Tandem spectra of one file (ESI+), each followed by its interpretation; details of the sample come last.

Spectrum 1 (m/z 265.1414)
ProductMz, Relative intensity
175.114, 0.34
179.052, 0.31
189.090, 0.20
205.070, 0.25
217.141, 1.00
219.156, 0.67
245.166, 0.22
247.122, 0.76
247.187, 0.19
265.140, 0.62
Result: Ion formula C15H21O4+; adduct and structure open. Another ion of the same compound would help confirm this. RT 15.6 min.

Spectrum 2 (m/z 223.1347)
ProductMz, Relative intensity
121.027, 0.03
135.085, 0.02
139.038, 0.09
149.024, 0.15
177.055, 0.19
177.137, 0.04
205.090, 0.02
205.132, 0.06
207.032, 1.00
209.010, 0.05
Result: Reads as siloxane background ion. Estimated probability 0.95. RT 15.4 min.

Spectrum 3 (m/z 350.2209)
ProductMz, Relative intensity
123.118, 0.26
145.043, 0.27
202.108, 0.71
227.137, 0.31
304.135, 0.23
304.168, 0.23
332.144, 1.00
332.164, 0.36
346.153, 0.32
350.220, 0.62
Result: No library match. No formula scored well. Low-mass fragments fit 123.118 C9H15+. RT 14.5 min.

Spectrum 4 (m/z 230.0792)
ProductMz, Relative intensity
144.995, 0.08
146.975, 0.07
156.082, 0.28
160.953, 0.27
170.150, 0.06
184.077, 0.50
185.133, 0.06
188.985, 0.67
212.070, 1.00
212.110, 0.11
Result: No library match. No formula scored well. Mass differences fit H2O to 212.070, CH2O2 to 184.077, C2H2O3 to 156.082. RT 15.0 min.

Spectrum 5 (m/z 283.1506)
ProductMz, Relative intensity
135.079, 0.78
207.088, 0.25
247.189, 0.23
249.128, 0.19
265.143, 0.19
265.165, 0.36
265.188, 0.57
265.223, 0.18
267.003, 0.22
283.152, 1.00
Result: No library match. No formula scored well. Mass differences fit H2O to 265.143. RT 15.2 min.

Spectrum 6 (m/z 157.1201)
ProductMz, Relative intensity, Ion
69.073, 0.10, 
83.086, 0.08, C6H11+ (loss of C3H6O2)
95.086, 0.07, C7H11+ (loss of C2H6O2)
98.977, 0.15, 
111.010, 0.07, 
121.100, 0.23, C9H13+ (loss of 2 H2O)
129.034, 0.11, 
129.071, 0.10, 
139.112, 1.00, C9H15O+ (loss of H2O)
157.123, 0.68, C9H17O2+ precursor
Result: C9H17O2+; most likely C9H16O2 as [M+H]+. No structure assigned. Class: Lactones. This scan alone may not settle the call. Estimated probability 0.92. RT 15.0 min.
Possible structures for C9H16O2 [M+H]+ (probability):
  Delta-nonalactone, CCCCC1CCCC(=O)O1 0.15
  3-Methyl-4-octanolide, CCCCC1OC(=O)CC1C 0.04
  -Nonanolactone, CCCCCC1CCC(=O)O1 0.03
  other 0.78

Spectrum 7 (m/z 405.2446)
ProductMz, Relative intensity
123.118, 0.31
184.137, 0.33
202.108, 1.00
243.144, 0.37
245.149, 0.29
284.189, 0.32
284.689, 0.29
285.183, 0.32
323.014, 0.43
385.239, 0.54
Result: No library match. No formula scored well. Mass differences fit HF to 385.239. Low-mass fragments fit 123.118 C9H15+. RT 15.7 min.

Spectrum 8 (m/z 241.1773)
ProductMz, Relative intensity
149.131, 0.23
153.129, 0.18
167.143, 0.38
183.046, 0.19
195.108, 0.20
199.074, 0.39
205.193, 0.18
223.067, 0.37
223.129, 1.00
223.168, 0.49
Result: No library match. No formula scored well. Mass differences fit H2O to 223.168. RT 15.5 min.

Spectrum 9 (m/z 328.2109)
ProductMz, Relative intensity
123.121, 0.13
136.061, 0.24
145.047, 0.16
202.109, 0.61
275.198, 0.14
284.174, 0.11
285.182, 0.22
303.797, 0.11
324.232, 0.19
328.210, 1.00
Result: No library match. No formula scored well. RT 14.7 min.

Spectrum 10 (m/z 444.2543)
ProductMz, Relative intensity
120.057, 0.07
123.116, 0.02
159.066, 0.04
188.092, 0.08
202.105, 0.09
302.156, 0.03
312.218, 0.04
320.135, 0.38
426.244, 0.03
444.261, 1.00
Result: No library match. Tentative formulas, best first: C20H39NNaO8+, score 0.62. Top candidate: [M+Na]+ of C20H39NO8. Under C20H39NNaO8+: fragments: 426.244 C20H37NNaO7+, 302.156 C12H25NNaO6+, 202.105 C7H17NNaO4+, 159.066 C7H11O4+. Mass differences fit C5H8O4 to 312.218. RT 15.6 min.

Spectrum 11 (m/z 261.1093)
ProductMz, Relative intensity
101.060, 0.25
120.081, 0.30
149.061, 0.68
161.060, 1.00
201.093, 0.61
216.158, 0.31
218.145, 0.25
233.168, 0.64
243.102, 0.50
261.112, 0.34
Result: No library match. No formula scored well. Mass differences fit H2O to 243.102. RT 15.3 min.

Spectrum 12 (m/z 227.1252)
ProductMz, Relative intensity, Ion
121.107, 0.06, 
135.120, 0.08, 
163.117, 0.18, 
181.120, 0.11, 
191.109, 0.07, C12H15O2+ (loss of 2 H2O)
191.183, 0.06, 
209.090, 0.07, 
209.118, 1.00, C12H17O3+ (loss of H2O)
209.167, 0.08, 
227.123, 0.15, 
Result: C12H19O4+; most likely C12H18O4 as [M+H]+. No structure assigned. This scan alone may not settle the call. Estimated probability 0.78. RT 15.6 min.

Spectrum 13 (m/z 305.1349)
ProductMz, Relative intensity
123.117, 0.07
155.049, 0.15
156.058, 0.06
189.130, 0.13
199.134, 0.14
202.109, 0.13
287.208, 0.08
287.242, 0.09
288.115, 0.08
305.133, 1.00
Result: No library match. No formula scored well. RT 15.8 min.

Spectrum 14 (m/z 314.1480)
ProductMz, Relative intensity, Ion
146.060, 0.27, C9H8NO+
201.065, 0.05, C11H9N2O2+
202.111, 0.15, 
245.155, 0.07, 
269.127, 0.09, C16H17N2O2+ (loss of CH3NO)
286.149, 0.09, 
286.163, 0.05, 
296.137, 0.09, 
297.138, 0.07, 
314.150, 1.00, C17H20N3O3+ precursor
Result: Ion formula probably C17H20N3O3+. Estimated probability 0.61. RT 14.7 min.

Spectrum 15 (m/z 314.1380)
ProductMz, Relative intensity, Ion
121.061, 0.06, 
123.115, 0.10, 
145.026, 0.10, 
145.050, 0.04, C6H9O4+
177.054, 1.00, C10H9O3+
196.876, 0.05, 
202.109, 0.10, 
224.039, 0.05, 
268.156, 0.06, 
314.137, 0.98, C18H20NO4+ precursor
Result: Ion formula C18H20NO4+; adduct and structure open. This scan alone may not settle the call. Estimated probability 0.96. RT 15.1 min.

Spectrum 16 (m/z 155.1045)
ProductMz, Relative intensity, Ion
67.057, 0.53, 
81.072, 0.08, 
83.086, 0.07, C6H11+ (loss of C3H4O2)
91.056, 0.07, 
93.074, 0.09, 
95.089, 0.08, 
109.102, 1.00, C8H13+ (loss of CH2O2)
111.079, 0.07, 
119.086, 0.11, C9H11+ (loss of 2 H2O)
137.098, 0.23, C9H13O+ (loss of H2O)
Result: C9H15O2+; most likely C9H14O2 as [M+H]+. No structure assigned. This scan alone may not settle the call. Estimated probability 0.73. RT 14.5 min.
Possible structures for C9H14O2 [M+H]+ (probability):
  5-pent-1-enyloxolan-2-one, CCCC=CC1CCC(=O)O1 0.17
  other 0.83

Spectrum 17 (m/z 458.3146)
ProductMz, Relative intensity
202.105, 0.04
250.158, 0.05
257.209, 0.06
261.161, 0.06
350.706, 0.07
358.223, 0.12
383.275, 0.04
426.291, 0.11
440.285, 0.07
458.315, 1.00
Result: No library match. No formula scored well. Mass differences fit CH4O to 426.291. RT 14.9 min.

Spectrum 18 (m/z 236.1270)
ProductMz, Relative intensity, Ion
120.081, 0.42, C8H10N+
166.087, 1.00, C9H12NO2+ (loss of C4H6O)
190.123, 0.25, C12H16NO+ (loss of CH2O2)
218.113, 0.06, 
218.200, 0.06, 
236.130, 0.43, C13H18NO3+ precursor
Result: Tentatively Phe-C4:0, CCCC(=O)NC(Cc1ccccc1)C(=O)O (C13H17NO3, [M+H]+). Estimated probability 0.52. RT 15.0 min.
Possible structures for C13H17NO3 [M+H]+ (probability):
  Phe-C4:0, CCCC(=O)NC(Cc1ccccc1)C(=O)O 0.52
  2-(2-methylpropanoylamino)-3-phenylpropanoic acid, CC(C)C(=O)NC(Cc1ccccc1)C(=O)O 0.18
  other 0.30

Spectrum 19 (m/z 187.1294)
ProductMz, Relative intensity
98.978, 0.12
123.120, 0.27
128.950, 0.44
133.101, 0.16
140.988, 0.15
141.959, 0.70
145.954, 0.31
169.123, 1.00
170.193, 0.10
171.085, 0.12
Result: C10H19O3+; most likely C10H18O3 as [M+H]+. No structure assigned. RT 15.1 min.

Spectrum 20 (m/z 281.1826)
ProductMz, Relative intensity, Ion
135.083, 0.04, 
163.077, 0.03, C10H11O2+
202.108, 0.02, 
207.116, 0.02, 
221.129, 0.12, C12H17N2O2+ (loss of C3H8O)
234.230, 0.02, 
263.127, 0.03, 
263.177, 0.25, C15H23N2O2+ (loss of H2O)
265.020, 0.02, 
281.185, 1.00, C15H25N2O3+ precursor
Result: C15H25N2O3+; most likely C15H24N2O3 as [M+H]+. No structure assigned. This scan alone may not settle the call. Estimated probability 0.71. RT 15.7 min.

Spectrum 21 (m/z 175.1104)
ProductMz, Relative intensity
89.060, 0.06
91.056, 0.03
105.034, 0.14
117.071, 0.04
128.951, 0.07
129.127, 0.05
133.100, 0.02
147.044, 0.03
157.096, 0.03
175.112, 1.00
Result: Ion formula probably C12H15O+. RT 15.3 min.

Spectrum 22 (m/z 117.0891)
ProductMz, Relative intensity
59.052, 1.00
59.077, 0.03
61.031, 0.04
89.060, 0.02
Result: Ion formula probably C6H13O2+. This scan alone may not settle the call. Some main peaks are unassigned, so the spectrum may be mixed. RT 15.2 min.

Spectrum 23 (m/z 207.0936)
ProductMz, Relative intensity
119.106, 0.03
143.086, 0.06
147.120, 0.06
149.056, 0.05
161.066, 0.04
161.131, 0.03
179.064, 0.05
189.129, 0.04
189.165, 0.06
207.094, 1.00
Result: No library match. No formula scored well. Mass differences fit C2H4 to 179.064. RT 15.3 min.

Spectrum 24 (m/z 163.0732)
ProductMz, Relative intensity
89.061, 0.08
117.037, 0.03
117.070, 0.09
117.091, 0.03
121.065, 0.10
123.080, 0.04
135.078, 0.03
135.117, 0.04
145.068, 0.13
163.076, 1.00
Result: Ion formula C10H11O2+; adduct and structure open. This scan alone may not settle the call. RT 14.7 min.

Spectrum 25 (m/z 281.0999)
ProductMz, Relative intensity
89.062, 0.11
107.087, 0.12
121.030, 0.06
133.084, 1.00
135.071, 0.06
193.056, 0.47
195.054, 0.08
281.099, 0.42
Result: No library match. No formula scored well. Low-mass fragments fit 107.087 C8H11+, 89.062 C4H9O2+. RT 15.4 min.

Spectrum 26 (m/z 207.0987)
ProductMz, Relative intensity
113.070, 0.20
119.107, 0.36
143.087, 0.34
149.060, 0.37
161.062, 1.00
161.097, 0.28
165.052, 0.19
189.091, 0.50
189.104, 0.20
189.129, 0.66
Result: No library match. No formula scored well. Mass differences fit H2O to 189.091, C3H6 to 165.052. Low-mass fragments fit 119.107 C6H15O2+. RT 15.1 min.

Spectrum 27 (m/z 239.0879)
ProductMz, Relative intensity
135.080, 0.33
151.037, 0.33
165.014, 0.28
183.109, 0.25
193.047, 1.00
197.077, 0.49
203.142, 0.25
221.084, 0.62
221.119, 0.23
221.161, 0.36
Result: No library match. No formula scored well. Mass differences fit C2H6O to 193.047. RT 14.6 min.

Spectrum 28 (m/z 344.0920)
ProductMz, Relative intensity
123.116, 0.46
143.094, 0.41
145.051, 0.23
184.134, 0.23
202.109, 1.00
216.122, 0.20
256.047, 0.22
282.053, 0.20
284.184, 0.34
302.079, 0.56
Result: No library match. No formula scored well. RT 14.8 min.

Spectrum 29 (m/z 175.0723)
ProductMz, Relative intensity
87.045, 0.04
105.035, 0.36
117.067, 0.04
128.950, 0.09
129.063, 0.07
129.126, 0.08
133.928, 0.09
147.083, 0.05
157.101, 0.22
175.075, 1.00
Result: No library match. No formula scored well. Low-mass fragments fit 87.045 C4H7O2+. RT 15.5 min.

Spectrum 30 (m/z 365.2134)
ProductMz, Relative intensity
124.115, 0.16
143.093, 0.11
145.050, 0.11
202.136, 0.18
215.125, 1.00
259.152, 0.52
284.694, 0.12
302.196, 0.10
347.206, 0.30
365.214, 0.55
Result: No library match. No formula scored well. Mass differences fit H2O to 347.206. RT 15.1 min.

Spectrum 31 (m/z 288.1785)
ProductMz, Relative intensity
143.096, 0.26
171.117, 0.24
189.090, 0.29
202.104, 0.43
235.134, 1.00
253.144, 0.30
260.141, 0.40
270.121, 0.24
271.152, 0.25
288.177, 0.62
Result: Ion formula probably C14H26NO5+. Another ion of the same compound would help confirm this. RT 15.5 min.

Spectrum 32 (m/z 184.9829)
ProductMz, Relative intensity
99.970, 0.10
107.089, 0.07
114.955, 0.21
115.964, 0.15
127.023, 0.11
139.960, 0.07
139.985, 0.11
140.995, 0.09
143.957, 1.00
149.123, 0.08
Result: Reads as inorganic or metal-containing ion. Estimated probability 0.80. RT 15.0 min.

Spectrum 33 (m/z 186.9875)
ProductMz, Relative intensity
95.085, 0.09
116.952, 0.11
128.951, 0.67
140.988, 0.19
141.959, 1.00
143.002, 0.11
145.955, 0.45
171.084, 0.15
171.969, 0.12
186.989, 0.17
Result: Reads as inorganic or metal-containing ion. Estimated probability 0.80. RT 14.7 min.

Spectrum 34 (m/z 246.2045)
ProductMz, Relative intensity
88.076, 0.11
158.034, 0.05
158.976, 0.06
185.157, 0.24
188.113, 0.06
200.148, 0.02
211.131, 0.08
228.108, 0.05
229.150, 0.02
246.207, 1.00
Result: Ion formula C13H28NO3+; adduct and structure open. This scan alone may not settle the call. RT 15.4 min.

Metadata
Instrument: TripleTOF 5600
Run type: medium control
Material: culture medium
Treatment: 1 M NaCl (optimal)
Method: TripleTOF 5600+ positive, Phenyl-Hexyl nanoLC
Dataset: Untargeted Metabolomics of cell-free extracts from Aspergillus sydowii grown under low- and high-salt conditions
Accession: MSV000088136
